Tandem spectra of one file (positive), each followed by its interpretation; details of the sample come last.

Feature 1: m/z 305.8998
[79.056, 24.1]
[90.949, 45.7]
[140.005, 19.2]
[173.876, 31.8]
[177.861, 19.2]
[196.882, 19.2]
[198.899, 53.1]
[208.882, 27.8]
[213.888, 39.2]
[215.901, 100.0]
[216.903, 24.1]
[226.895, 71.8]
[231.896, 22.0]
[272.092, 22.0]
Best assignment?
Tentative formulas, best first: C7H5BrN3O2S2+ (55% of fragment height). It comes off at 120 s.

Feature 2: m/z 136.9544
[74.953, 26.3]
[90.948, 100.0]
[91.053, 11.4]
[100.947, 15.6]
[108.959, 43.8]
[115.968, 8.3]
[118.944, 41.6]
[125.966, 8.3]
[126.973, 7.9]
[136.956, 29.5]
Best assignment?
Reads as inorganic or metal-containing ion. Estimated probability 0.80. It comes off at 130 s.

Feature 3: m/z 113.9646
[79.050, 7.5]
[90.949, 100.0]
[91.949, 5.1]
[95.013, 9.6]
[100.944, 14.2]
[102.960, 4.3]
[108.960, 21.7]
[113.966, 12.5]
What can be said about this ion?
Likely iron adduct ion: FeC2H4NO+. A better scan would help confirm this. Estimated probability 0.94. It comes off at 102 s.

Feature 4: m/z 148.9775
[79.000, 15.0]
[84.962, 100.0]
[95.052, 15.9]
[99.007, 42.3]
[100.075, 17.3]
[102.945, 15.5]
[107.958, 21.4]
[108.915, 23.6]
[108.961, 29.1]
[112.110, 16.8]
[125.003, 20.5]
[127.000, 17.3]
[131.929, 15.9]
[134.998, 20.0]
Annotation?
Precursor loses CH2O2 + H2O to 84.962. It comes off at 112 s.

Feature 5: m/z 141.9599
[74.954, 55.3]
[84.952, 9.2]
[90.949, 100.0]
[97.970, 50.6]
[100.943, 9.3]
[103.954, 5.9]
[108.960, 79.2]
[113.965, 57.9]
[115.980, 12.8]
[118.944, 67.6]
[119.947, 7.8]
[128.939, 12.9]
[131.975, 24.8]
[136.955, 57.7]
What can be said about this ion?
Reads as inorganic or metal-containing ion. Estimated probability 0.80. It comes off at 110 s.

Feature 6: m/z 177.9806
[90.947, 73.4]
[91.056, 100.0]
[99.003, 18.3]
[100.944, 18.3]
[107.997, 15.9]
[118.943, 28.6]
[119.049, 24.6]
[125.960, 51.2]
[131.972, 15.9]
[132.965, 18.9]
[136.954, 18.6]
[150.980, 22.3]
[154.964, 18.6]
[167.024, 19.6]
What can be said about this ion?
Unassigned. It comes off at 103 s.

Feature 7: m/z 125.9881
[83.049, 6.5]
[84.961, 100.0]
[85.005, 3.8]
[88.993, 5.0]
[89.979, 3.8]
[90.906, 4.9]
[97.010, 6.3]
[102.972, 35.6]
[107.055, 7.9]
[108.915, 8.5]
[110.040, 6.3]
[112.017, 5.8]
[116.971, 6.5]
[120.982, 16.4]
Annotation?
Likely iron adduct ion: FeC3H6N2+. Estimated probability 0.96. It comes off at 105 s.

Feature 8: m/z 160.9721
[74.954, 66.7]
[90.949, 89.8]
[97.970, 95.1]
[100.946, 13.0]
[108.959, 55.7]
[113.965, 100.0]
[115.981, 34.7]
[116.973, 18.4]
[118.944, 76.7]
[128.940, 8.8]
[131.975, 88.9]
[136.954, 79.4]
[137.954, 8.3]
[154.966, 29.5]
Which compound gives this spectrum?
Reads as inorganic or metal-containing ion. Estimated probability 0.80. It comes off at 125 s.

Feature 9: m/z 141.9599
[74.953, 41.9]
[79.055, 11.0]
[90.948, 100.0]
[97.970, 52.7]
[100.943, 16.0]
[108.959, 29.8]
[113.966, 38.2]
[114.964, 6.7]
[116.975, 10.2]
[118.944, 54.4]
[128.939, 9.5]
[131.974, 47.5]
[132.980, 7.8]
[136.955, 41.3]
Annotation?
Reads as inorganic or metal-containing ion. Estimated probability 0.80. It comes off at 144 s.

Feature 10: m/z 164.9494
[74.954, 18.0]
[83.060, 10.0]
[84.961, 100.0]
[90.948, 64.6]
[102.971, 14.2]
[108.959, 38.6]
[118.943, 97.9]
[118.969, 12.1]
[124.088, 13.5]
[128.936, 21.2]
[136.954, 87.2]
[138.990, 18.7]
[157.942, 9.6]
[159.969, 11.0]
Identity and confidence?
Reads as inorganic or metal-containing ion. A better scan would help confirm this. Estimated probability 0.78. It comes off at 115 s.

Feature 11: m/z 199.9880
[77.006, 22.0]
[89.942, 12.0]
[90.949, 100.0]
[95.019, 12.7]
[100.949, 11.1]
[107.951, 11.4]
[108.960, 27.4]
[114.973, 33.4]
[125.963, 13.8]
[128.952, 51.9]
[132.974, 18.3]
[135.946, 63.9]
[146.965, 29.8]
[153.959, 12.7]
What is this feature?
Reads as inorganic or metal-containing ion. A better scan would help confirm this. Estimated probability 0.78. It comes off at 150 s.

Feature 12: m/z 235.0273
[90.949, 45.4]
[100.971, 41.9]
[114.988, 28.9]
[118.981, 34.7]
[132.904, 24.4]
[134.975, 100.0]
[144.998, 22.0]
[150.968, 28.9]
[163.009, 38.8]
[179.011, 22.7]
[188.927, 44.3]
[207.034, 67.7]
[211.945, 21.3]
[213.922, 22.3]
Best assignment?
Precursor loses CO to 207.034. It comes off at 145 s.

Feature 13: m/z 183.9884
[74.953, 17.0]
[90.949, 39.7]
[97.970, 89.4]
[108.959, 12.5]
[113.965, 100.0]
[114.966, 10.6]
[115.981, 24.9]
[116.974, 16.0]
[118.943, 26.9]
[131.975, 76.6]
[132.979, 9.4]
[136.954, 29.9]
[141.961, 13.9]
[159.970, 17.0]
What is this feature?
Reads as inorganic or metal-containing ion. Estimated probability 0.80. It comes off at 139 s.

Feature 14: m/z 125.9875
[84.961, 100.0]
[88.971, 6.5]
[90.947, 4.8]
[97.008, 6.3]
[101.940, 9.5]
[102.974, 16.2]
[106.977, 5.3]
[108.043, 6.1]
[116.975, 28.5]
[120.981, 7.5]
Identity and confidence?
Likely calcium adduct ion: CaC3H4NO2+. Estimated probability 0.65. It comes off at 138 s.

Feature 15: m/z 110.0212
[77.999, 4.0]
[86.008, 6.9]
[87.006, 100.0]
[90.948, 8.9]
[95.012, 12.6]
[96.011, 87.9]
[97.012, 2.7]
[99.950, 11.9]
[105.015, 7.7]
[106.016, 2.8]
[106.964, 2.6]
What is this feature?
Likely magnesium adduct ion: MgC2H4N3O+. A better scan would help confirm this. Estimated probability 0.90. It comes off at 142 s.

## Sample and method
Acquired on: maXis
Sample metadata: run type: blank
Study: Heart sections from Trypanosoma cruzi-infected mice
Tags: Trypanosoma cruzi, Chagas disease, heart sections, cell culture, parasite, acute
